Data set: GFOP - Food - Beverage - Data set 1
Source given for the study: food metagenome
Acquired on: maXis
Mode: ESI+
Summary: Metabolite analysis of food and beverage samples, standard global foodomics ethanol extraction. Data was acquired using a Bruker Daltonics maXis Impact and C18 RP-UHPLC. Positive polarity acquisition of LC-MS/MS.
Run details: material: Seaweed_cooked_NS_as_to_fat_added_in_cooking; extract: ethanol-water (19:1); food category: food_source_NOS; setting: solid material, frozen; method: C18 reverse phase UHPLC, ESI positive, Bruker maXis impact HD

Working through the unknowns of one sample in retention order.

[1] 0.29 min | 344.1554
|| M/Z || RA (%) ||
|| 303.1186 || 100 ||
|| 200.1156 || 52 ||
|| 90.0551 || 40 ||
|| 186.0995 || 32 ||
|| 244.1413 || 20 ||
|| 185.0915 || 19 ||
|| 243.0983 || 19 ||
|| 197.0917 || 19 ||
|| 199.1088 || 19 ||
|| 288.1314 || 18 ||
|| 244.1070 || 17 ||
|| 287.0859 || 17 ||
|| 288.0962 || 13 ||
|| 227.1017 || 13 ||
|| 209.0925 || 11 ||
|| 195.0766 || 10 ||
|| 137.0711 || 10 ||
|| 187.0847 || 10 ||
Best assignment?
Fragments with one fitting formula: 137.0711 C7H9N2O+, 90.0551 C3H8NO2+.

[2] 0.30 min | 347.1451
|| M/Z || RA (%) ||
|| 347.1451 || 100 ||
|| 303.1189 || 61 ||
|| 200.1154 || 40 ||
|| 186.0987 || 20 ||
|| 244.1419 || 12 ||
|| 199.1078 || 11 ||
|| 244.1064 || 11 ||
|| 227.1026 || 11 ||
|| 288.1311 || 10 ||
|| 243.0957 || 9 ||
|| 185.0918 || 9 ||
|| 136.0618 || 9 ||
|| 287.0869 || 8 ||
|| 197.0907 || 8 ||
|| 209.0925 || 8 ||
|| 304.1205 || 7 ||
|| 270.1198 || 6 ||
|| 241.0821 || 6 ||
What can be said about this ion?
[M+H]+ of C14H22N2O8, probably Porphyra-334, COC1=C(NC(C(=O)O)C(C)O)CC(O)(CO)CC1=NCC(=O)O.
Peaks:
- 185.0918 C8H13N2O3+ (C6H10O5 lost)
- 199.1078 C9H15N2O3+ (C5H8O5 lost)
- 209.0925 C10H13N2O3+ (C4H10O5 lost)
- 227.1026 C10H15N2O4+ (C4H8O4 lost)
- 241.0821 C10H13N2O5+ (C4H10O3 lost)
- 244.1064 C10H16N2O5+•
- 270.1198 C9H20NO8+ (C5H3N lost)
- 287.0869 C11H15N2O7+ (C3H8O lost)
- 288.1311 C12H20N2O6+•
- 303.1189 C12H19N2O7+ (C2H4O lost)
- 347.1451 C14H23N2O8+ precursor
Candidates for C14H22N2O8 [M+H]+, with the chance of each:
- Porphyra-334, COC1=C(NC(C(=O)O)C(C)O)CC(O)(CO)CC1=NCC(=O)O (79%)
- other (21%)

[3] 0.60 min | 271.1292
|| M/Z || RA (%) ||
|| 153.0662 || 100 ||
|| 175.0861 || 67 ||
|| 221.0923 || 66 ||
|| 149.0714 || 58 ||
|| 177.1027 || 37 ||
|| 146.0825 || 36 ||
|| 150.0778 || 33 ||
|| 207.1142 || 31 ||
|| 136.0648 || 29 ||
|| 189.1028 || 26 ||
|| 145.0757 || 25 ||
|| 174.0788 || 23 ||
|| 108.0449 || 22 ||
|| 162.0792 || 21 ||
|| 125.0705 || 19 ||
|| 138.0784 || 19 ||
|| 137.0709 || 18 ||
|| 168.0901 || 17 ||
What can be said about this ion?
Ion C12H19N2O5+, likely [M+H]+ of C12H18N2O5; structure open.
Peaks:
- 108.0449 C6H6NO+ (C6H13NO4 lost)
- 125.0705 C6H9N2O+ (C6H10O4 lost)
- 137.0709 C7H9N2O+ (C5H10O4 lost)
- 138.0784 C7H10N2O+•
- 145.0757 C9H9N2+ (C3H10O5 lost)
- 149.0714 C8H9N2O+ (C4H10O4 lost)
- 153.0662 C7H9N2O2+ (C5H10O3 lost)
- 162.0792 C9H10N2O+•
- 168.0901 C8H12N2O2+•
- 174.0788 C10H10N2O+•
- 175.0861 C10H11N2O+ (C2H8O4 lost)
- 177.1027 C10H13N2O+ (C2H6O4 lost)
- 189.1028 C11H13N2O+ (CH6O4 lost)
- 221.0923 C11H13N2O3+ (CH6O2 lost)
Candidates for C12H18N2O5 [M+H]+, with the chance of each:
- COC1C(c2nc(C)c(=O)[nH]c2C)OC(CO)C1O (10%)
- other (90%)

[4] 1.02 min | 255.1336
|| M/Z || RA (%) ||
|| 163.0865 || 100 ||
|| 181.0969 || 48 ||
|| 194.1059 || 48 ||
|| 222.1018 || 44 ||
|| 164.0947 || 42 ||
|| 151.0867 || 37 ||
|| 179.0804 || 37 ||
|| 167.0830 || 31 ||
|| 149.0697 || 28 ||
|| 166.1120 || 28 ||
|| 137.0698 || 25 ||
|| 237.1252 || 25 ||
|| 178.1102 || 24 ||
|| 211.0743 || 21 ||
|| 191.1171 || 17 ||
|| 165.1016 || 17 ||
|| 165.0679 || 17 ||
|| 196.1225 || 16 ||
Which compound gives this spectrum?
Ion C12H19N2O4+, likely [M+H]+ of C12H18N2O4; structure open. A better scan would help confirm this.
Peaks:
- 151.0867 C8H11N2O+ (C4H8O3 lost)
- 163.0865 C9H11N2O+ (C3H8O3 lost)
- 164.0947 C9H12N2O+•
- 165.1016 C9H13N2O+ (C3H6O3 lost)
- 178.1102 C10H14N2O+•
- 181.0969 C9H13N2O2+ (C3H6O2 lost)
- 191.1171 C11H15N2O+ (CH2O2 + H2O lost)
- 194.1059 C10H14N2O2+•
Candidates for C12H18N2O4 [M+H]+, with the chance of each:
- NC(CCCCn1cccc1C(=O)CO)C(=O)O (in silico) (12%)
- other (88%)

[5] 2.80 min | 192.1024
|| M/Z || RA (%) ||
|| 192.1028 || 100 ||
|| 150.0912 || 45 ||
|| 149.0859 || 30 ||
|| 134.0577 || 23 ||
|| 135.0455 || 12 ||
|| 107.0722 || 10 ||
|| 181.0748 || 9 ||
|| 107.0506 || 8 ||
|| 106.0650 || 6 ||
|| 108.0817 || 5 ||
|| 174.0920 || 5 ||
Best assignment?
Ion formula C11H14NO2+; adduct and structure open. A better scan would help confirm this.

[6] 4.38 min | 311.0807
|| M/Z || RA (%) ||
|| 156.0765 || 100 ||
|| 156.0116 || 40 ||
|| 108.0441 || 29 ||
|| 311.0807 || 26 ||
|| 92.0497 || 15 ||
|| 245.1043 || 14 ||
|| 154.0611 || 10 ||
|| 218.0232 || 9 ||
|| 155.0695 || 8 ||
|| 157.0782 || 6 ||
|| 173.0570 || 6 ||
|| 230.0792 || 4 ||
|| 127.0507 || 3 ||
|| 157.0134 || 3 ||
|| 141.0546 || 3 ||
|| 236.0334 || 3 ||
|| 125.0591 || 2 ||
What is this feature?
[M+H]+ of C12H14N4O4S, probably Sulfadimethoxine, COc1cc(NS(=O)(=O)c2ccc(N)cc2)nc(OC)n1. Class: Benzene and substituted derivatives.
Peaks:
- 92.0497 C6H6N+ (*c1ccc(N)cc1)
- 108.0441 C6H6NO+
- 154.0611 C6H8N3O2+ (*Nc1cc(OC)nc(OC)n1)
- 155.0695 C8H11O3+ (C4H4N4OS lost)
- 156.0116 C6H6NO2S+ (*S(=O)(=O)c1ccc(N)cc1)
- 156.0765 C6H10N3O2+ (*Nc1cc(OC)nc(OC)n1)
- 218.0232 C6H8N3O4S+ (*S(=O)(=O)Nc1cc(OC)nc(OC)n1)
- 245.1043 C12H13N4O2+ (H2O2S lost)
- 311.0807 C12H15N4O4S+ precursor
Candidates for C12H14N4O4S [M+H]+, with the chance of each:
- Sulfadimethoxine, COc1cc(NS(=O)(=O)c2ccc(N)cc2)nc(OC)n1 (79%)
- sulphamoprine, COc1cc(OC)nc(NS(=O)(=O)c2ccc(N)cc2)n1 (9%)
- Sulfadoxine, COc1ncnc(NS(=O)(=O)c2ccc(N)cc2)c1OC (5%)
- other (7%)

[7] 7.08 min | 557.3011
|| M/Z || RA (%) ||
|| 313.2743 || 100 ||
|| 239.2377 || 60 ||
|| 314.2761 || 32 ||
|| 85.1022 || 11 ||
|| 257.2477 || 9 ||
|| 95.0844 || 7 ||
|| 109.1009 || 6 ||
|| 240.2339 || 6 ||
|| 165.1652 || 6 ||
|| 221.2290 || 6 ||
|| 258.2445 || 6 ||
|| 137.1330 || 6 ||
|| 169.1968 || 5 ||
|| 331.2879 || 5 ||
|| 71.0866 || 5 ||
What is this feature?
Tentatively the lipid SQMG 16:0 (C25H48O11S, [M+H]+). This ion alone may not settle the call.
Peaks:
- 85.1022 C6H13+
- 109.1009 C8H13+
- 137.1330 C10H17+
- 239.2377 C16H31O+
- 257.2477 C16H33O2+
- 313.2743 C19H37O3+

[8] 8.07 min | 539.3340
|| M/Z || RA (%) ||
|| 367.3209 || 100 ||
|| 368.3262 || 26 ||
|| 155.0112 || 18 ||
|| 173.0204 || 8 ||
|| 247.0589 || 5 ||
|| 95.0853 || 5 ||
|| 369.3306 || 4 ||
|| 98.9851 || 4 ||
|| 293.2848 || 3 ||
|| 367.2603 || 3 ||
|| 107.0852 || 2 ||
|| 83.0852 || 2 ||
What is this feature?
Probably LPG 20:1, C26H51O9P, as [M+H]+.
Peaks:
- 95.0853 C7H11+
- 155.0112 C3H8O5P+
- 173.0204 C3H10O6P+
- 247.0589 C6H16O8P+
- 367.3209 C23H43O3+ (C3H9O6P lost)

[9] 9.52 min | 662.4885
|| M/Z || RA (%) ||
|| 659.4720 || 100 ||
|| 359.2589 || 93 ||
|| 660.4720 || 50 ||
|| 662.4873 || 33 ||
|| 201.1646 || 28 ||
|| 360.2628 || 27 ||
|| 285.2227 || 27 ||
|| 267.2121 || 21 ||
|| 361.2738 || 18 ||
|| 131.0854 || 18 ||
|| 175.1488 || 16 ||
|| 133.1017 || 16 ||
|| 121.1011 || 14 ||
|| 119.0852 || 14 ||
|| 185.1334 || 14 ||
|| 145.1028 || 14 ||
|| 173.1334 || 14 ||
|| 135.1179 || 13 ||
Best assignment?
Fragments with one fitting formula: 173.1334 C13H17+, 133.1017 C10H13+, 131.0854 C10H11+, 121.1011 C9H13+, 119.0852 C9H11+.

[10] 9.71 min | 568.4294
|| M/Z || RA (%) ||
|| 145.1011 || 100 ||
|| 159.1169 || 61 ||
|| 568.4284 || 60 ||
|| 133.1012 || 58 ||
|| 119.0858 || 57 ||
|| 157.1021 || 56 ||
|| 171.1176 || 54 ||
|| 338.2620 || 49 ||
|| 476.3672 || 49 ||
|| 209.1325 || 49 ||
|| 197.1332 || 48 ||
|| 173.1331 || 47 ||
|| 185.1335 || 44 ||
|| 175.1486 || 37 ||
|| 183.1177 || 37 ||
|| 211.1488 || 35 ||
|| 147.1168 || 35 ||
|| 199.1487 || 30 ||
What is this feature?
Fragments with one fitting formula: 173.1331 C13H17+, 171.1176 C13H15+, 159.1169 C12H15+, 157.1021 C12H13+, 147.1168 C11H15+, 145.1011 C11H13+, 133.1012 C10H13+, 119.0858 C9H11+.

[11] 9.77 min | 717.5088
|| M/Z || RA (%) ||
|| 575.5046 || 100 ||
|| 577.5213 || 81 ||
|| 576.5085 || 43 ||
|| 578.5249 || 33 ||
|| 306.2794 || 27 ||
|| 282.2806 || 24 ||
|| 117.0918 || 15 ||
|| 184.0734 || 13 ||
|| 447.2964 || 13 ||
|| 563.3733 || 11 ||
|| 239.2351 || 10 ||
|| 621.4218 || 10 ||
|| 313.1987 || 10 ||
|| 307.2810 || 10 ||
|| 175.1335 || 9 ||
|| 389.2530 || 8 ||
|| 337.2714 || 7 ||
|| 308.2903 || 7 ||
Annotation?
Best ion formula, uncertain: C39H74O9P+. A better scan would help confirm this.
Peaks:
- 117.0918 C6H13O2+
- 175.1335 C9H19O3+
- 184.0734 C9H12O4+•
- 563.3733 C29H56O8P+ (C10H18O lost)
- 575.5046 C37H67O4+ (C2H7O5P lost)
- 577.5213 C37H69O4+ (C2H5O5P lost)
Candidates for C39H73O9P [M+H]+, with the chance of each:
- Phosphatidyl ethanol, CCCCCCC=CCCCCCCCC(=O)OC(COC(=O)CCCCCCCC=CCCCCCCCC)COP(=O)(O)OCCO (19%)
- CCCCCCC=CCCCCCCCCCC(=O)OC(COC(=O)CCCCCCCC=CCCCCCC)COP(=O)(O)OCCO (17%)
- other (64%)

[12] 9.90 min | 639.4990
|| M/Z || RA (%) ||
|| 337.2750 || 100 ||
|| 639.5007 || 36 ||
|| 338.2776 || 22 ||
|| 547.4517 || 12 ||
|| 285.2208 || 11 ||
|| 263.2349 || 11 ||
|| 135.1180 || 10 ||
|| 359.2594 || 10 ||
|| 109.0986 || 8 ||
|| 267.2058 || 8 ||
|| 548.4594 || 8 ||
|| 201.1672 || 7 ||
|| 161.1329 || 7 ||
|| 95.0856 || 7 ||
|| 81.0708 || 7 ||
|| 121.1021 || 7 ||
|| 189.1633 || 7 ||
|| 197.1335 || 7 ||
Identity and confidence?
Ion C41H67O5+, likely [M+H]+ of C41H66O5; structure open. Class: Glycerolipids.
Peaks:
- 81.0708 C6H9+
- 95.0856 C7H11+
- 121.1021 C9H13+
- 161.1329 C12H17+
- 189.1633 C14H21+
- 197.1335 C15H17+
- 285.2208 C20H29O+
- 337.2750 C21H37O3+
- 359.2594 C23H35O3+
- 547.4517 C38H59O2+ (C3H8O3 lost)
- 639.5007 C41H67O5+ precursor

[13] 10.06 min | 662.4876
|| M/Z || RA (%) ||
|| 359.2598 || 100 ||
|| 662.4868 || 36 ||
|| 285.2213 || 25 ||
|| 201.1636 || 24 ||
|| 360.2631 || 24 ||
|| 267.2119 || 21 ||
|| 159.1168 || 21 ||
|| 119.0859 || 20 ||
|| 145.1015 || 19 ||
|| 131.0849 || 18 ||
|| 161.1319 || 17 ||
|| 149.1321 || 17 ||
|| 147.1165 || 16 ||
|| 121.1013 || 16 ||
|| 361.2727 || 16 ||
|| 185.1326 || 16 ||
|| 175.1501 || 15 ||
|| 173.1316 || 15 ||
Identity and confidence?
Fragments with one fitting formula: 161.1319 C12H17+, 159.1168 C12H15+, 149.1321 C11H17+, 147.1165 C11H15+, 145.1015 C11H13+, 131.0849 C10H11+, 121.1013 C9H13+, 119.0859 C9H11+.

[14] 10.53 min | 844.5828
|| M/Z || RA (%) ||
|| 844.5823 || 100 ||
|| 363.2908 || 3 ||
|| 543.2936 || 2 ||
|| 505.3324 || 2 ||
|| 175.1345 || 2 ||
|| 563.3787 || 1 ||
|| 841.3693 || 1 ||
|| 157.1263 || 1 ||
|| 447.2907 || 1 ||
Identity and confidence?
Best ion formula, uncertain: C49H83NO8P+. A better scan would help confirm this.

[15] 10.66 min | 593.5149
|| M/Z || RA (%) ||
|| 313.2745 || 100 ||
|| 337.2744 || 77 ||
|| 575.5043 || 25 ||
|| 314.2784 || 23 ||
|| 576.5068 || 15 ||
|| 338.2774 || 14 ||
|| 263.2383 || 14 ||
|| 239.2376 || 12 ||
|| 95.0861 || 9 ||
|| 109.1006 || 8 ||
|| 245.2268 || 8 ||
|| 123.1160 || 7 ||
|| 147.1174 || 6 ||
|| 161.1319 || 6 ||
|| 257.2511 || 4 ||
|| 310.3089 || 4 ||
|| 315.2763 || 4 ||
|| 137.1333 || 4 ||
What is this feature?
Best ion formula, uncertain: C37H69O5+.
Peaks:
- 95.0861 C7H11+
- 109.1006 C8H13+
- 123.1160 C9H15+
- 147.1174 C11H15+
- 161.1319 C12H17+
- 239.2376 C16H31O+
- 245.2268 C18H29+
- 263.2383 C18H31O+
- 313.2745 C19H37O3+
- 337.2744 C21H37O3+
- 575.5043 C37H67O4+ (H2O lost)

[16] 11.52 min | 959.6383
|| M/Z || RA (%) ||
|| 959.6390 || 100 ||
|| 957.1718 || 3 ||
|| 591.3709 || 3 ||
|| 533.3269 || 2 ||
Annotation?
Best ion formula, uncertain: C60H88NaO8+.
Peaks:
- 533.3269 C34H45O5+
- 591.3709 C37H51O6+
- 959.6390 C60H88NaO8+ precursor

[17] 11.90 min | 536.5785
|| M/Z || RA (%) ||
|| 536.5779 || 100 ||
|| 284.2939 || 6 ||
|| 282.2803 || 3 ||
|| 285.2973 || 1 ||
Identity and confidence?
Tentatively N-octadecyloctadecanamide, CCCCCCCCCCCCCCCCCCNC(=O)CCCCCCCCCCCCCCCCC or a related isomer (C36H73NO, [M+H]+).
Peaks:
- 282.2803 C18H36NO+
- 284.2939 C18H38NO+
- 536.5779 C36H74NO+ precursor
Candidates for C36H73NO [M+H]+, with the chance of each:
- N-octadecyloctadecanamide, CCCCCCCCCCCCCCCCCCNC(=O)CCCCCCCCCCCCCCCCC (68%)
- 16-methyl-N-(16-methylheptadecyl)heptadecanamide, CC(C)CCCCCCCCCCCCCCCNC(=O)CCCCCCCCCCCCCCC(C)C (4%)
- other (28%)

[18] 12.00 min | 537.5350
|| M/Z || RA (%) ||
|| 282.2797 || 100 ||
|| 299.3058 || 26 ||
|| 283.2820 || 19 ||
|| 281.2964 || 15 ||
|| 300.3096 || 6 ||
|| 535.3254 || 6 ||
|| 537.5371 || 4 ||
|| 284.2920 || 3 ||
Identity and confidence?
Tentatively N-[2-(hexadecanoylamino)ethyl]hexadecanamide, CCCCCCCCCCCCCCCC(=O)NCCNC(=O)CCCCCCCCCCCCCCC or a related isomer (C34H68N2O2, [M+H]+). Class: Fatty Acyls.
Peaks:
- 281.2964 C18H37N2+
- 282.2797 C18H36NO+
- 299.3058 C18H39N2O+
- 537.5371 C34H69N2O2+ precursor
Candidates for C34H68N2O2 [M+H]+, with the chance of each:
- N-[2-(hexadecanoylamino)ethyl]hexadecanamide, CCCCCCCCCCCCCCCC(=O)NCCNC(=O)CCCCCCCCCCCCCCC (68%)
- other (32%)

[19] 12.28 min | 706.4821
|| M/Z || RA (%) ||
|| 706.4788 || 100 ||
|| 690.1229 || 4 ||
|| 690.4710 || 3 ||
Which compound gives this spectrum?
Best ion formula, uncertain: C37H71NO9P+. The selected precursor is its M+2 isotope peak.

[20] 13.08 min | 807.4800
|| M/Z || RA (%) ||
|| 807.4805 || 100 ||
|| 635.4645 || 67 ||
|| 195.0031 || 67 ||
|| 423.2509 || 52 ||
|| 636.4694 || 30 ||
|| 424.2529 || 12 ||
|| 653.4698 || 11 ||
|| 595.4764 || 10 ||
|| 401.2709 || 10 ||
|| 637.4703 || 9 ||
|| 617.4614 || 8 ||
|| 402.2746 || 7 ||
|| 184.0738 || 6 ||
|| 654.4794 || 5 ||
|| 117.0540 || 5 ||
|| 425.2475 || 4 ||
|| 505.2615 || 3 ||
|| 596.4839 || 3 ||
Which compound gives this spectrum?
Best ion formula, uncertain: C42H73NaO11P+.
Peaks:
- 117.0540 C5H9O3+
- 195.0031 C3H9NaO6P+
- 401.2709 C25H37O4+
- 807.4805 C42H73NaO11P+ precursor

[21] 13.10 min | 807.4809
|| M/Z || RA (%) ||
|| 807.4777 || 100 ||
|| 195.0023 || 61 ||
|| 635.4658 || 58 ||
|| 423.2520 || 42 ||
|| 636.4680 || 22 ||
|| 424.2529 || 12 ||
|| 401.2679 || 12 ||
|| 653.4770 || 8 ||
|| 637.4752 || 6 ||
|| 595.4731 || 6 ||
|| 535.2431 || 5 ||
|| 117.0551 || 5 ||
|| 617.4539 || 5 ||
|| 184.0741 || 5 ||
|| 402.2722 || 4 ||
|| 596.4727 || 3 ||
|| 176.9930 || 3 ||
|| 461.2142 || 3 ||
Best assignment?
Best ion formula, uncertain: C42H73NaO11P+.
Peaks:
- 117.0551 C5H9O3+
- 176.9930 C3H7NaO5P+
- 195.0023 C3H9NaO6P+
- 535.2431 C26H41NaO8P+
- 807.4777 C42H73NaO11P+ precursor

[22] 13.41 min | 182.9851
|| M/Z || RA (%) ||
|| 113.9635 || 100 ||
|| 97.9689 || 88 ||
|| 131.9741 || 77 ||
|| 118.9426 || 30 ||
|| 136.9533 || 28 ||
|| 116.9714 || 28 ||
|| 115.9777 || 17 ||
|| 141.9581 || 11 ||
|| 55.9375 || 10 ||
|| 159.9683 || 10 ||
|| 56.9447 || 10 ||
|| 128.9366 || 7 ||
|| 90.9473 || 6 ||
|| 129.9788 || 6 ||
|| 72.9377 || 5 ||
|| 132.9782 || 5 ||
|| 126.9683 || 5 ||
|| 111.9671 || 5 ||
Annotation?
Reads as inorganic or metal-containing ion.
